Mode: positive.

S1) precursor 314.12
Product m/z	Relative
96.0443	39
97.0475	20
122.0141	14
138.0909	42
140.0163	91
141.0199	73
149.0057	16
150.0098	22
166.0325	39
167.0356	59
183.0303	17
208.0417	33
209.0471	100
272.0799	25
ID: Small ions: 138.0909 C8H12NO+, 96.0443 C5H6NO+. No formula scored well. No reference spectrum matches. Elutes at 7.4 min.

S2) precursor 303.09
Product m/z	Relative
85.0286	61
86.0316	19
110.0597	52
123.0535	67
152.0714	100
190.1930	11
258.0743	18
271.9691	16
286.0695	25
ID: Small ions: 110.0597 C6H8NO+, 85.0286 C4H5O2+. No formula scored well. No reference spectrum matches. Elutes at 6.0 min.

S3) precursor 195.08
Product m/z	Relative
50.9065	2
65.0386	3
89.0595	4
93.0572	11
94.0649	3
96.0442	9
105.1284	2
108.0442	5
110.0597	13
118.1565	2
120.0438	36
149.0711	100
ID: No formula scored well. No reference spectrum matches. Elutes at 11.4 min.

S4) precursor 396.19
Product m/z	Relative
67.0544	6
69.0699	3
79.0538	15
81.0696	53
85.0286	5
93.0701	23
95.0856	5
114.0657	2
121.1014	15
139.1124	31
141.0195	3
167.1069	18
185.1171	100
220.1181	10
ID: Small ions: 167.1069 C10H15O2+, 121.1014 C9H13+, 93.0701 C7H9+, 85.0286 C4H5O2+, 81.0696 C6H9+, 79.0538 C6H7+, 67.0544 C5H7+. No formula scored well. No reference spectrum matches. Elutes at 9.2 min.

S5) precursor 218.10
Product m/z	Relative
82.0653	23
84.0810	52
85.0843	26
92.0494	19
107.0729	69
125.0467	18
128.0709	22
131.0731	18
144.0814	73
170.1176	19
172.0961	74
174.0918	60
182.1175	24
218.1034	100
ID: Small ions: 92.0494 C6H6N+, 82.0653 C5H8N+. No formula scored well. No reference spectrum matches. Elutes at 10.4 min.

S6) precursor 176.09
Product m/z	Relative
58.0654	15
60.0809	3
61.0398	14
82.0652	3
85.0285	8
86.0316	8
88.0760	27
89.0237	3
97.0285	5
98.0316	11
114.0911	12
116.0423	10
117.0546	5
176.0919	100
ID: Small ions: 117.0546 C5H9O3+, 114.0911 C6H12NO+, 85.0285 C4H5O2+, 82.0652 C5H8N+, 60.0809 C3H10N+. No formula scored well. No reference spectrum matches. Elutes at 10.4 min.

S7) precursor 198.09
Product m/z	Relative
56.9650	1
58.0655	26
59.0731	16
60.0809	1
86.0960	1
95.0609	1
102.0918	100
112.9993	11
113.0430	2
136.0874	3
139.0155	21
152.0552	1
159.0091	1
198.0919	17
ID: Small ions: 102.0918 C5H12NO+, 58.0655 C3H8N+. No formula scored well. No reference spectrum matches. Elutes at 11.0 min.

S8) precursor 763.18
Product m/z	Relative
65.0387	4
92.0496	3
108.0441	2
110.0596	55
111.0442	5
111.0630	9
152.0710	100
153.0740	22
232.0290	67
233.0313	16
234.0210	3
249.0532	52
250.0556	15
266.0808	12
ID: Small ions: 152.0710 C8H10NO2+, 111.0442 C6H7O2+, 110.0596 C6H8NO+. No formula scored well. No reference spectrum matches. Elutes at 7.1 min.

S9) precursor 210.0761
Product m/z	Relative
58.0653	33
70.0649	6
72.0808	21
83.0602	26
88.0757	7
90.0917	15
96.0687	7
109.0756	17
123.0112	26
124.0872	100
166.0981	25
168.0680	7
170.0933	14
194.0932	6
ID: Small ions: 88.0757 C4H10NO+, 72.0808 C4H10N+, 70.0649 C4H8N+, 58.0653 C3H8N+. No formula scored well. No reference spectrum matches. Elutes at 5.3 min.

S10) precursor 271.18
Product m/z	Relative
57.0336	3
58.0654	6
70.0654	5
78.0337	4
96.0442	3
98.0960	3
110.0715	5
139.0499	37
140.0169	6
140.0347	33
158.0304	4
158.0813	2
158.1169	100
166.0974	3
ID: Small ions: 58.0654 C3H8N+. No formula scored well. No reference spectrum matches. Elutes at 9.1 min.

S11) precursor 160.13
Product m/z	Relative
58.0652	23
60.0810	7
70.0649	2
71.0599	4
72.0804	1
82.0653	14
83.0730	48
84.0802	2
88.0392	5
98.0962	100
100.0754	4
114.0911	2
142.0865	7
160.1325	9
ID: No formula scored well. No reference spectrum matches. Elutes at 10.0 min.

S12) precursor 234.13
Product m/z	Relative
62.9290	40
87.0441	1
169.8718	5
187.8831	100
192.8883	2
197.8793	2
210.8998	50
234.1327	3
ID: Likely inorganic or metal-containing ion. Confidence 0.80. Elutes at 8.7 min.

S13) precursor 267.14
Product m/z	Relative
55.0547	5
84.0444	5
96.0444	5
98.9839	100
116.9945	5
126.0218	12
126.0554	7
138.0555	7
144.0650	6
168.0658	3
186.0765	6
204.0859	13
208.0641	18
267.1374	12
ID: Small ions: 55.0547 C4H7+. No formula scored well. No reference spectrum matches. Elutes at 11.0 min.

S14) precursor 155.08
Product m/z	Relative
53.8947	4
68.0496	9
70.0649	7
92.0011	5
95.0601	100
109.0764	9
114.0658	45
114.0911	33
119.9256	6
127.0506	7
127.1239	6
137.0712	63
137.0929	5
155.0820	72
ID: Small ions: 137.0712 C7H9N2O+, 127.0506 C5H7N2O2+, 114.0658 C4H8N3O+, 109.0764 C6H9N2+, 95.0601 C5H7N2+, 70.0649 C4H8N+, 68.0496 C4H6N+. No formula scored well. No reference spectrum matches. Elutes at 6.2 min.

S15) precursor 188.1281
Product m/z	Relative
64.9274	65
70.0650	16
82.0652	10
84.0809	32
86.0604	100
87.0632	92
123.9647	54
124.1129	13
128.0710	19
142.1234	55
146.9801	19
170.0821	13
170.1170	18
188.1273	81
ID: Small ions: 128.0710 C6H10NO2+, 86.0604 C4H8NO+, 84.0809 C5H10N+, 82.0652 C5H8N+, 70.0650 C4H8N+. No formula scored well. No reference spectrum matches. Elutes at 8.5 min.

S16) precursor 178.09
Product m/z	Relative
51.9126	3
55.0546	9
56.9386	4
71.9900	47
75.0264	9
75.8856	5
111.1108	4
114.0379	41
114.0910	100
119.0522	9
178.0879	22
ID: Small ions: 114.0910 C6H12NO+, 55.0546 C4H7+. No formula scored well. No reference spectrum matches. Elutes at 6.2 min.

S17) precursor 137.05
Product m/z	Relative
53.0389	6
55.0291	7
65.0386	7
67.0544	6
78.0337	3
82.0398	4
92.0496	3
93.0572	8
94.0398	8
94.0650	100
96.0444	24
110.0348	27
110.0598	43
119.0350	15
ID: No formula scored well. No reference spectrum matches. Elutes at 8.3 min.

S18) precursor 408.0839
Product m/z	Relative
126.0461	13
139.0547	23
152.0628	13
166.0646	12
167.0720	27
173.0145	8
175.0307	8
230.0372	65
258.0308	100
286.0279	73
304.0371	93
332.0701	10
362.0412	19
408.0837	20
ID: Small ions: 139.0547 C11H7+. No formula scored well. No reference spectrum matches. Elutes at 7.4 min.

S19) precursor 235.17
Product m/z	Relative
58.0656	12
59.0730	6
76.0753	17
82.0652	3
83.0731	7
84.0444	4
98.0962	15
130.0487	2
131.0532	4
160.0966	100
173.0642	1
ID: Small ions: 98.0962 C6H12N+, 58.0656 C3H8N+. No formula scored well. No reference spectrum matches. Elutes at 9.7 min.

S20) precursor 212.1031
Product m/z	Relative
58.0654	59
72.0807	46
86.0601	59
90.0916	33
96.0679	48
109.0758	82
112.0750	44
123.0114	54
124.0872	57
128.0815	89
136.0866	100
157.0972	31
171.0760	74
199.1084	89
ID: Small ions: 171.0760 C7H11N2O3+, 157.0972 C7H13N2O2+, 136.0866 C7H10N3+, 128.0815 C5H10N3O+, 124.0872 C6H10N3+, 109.0758 C6H9N2+, 90.0916 C4H12NO+, 86.0601 C4H8NO+, 72.0807 C4H10N+, 58.0654 C3H8N+. No formula scored well. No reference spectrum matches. Elutes at 8.3 min.

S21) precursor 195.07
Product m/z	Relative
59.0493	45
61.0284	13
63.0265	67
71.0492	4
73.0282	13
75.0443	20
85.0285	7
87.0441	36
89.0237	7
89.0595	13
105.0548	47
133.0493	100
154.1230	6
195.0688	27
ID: Small ions: 105.0548 C4H9O3+, 89.0595 C4H9O2+, 89.0237 C3H5O3+, 87.0441 C4H7O2+, 75.0443 C3H7O2+, 73.0282 C3H5O2+, 61.0284 C2H5O2+, 59.0493 C3H7O+. No formula scored well. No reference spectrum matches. Elutes at 10.9 min.

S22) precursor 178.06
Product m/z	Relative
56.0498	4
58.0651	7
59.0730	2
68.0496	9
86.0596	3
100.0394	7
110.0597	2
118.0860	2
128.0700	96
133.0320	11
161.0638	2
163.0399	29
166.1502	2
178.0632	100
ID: Small ions: 100.0394 C4H6NO2+, 68.0496 C4H6N+, 58.0651 C3H8N+. No formula scored well. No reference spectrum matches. Elutes at 10.5 min.

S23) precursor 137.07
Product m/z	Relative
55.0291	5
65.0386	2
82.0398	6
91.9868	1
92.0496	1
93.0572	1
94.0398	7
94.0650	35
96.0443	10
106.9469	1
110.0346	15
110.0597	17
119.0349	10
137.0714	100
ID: Small ions: 110.0597 C6H8NO+, 96.0443 C5H6NO+, 94.0650 C6H8N+, 94.0398 C4H4N3+, 82.0398 C3H4N3+, 65.0386 C5H5+, 55.0291 C2H3N2+. No formula scored well. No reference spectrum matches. Elutes at 9.8 min.

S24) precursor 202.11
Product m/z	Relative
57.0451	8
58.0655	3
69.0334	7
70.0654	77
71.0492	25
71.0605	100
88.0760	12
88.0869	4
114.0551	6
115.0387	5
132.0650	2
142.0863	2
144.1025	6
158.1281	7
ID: Small ions: 71.0605 C3H7N2+, 70.0654 C4H8N+, 57.0451 C2H5N2+. No formula scored well. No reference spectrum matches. Elutes at 9.5 min.

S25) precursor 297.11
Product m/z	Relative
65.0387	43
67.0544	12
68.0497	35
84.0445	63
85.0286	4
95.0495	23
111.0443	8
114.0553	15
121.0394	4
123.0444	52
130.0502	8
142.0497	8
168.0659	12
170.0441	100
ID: Small ions: 168.0659 C8H10NO3+, 130.0502 C5H8NO3+, 123.0444 C7H7O2+, 114.0553 C5H8NO2+, 111.0443 C6H7O2+, 95.0495 C6H7O+, 84.0445 C4H6NO+, 68.0497 C4H6N+, 67.0544 C5H7+, 65.0387 C5H5+. No formula scored well. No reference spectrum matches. Elutes at 8.1 min.

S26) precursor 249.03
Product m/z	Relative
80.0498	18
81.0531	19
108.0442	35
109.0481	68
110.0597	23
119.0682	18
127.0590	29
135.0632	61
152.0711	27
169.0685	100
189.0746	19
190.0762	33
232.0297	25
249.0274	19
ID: No formula scored well. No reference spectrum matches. Elutes at 8.0 min.

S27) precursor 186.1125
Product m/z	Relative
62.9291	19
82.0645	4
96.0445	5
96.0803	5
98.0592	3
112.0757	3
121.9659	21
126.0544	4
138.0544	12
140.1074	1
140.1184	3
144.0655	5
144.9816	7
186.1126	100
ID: Small ions: 144.0655 C6H10NO3+, 140.1184 C7H14N3+, 140.1074 C8H14NO+, 112.0757 C6H10NO+, 96.0803 C6H10N+, 96.0445 C5H6NO+. No formula scored well. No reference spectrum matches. Elutes at 10.7 min.

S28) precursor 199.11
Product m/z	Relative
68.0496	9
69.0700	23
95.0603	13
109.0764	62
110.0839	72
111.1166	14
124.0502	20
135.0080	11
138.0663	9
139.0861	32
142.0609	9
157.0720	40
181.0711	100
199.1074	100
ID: Small ions: 111.1166 C8H15+, 109.0764 C6H9N2+, 69.0700 C5H9+. No formula scored well. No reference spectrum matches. Elutes at 10.0 min.

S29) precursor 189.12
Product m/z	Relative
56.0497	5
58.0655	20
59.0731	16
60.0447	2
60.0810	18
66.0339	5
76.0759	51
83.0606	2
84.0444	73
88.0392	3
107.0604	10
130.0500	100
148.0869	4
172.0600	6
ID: Small ions: 76.0759 C3H10NO+, 60.0810 C3H10N+. No formula scored well. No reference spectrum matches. Elutes at 9.5 min.

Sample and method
Organism or sample type: Homo sapiens
Instrument: Q Exactive
Study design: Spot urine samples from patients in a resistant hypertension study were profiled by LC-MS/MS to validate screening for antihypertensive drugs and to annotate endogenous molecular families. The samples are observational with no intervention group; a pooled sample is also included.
This injection: clinical group: resistant hypertension patients; smoking: NonSmoker; material: urine; method: pHILIC, Q Exactive, positive mode MS/MS; extract: chloroform/methanol/water (1:3:1)
Title: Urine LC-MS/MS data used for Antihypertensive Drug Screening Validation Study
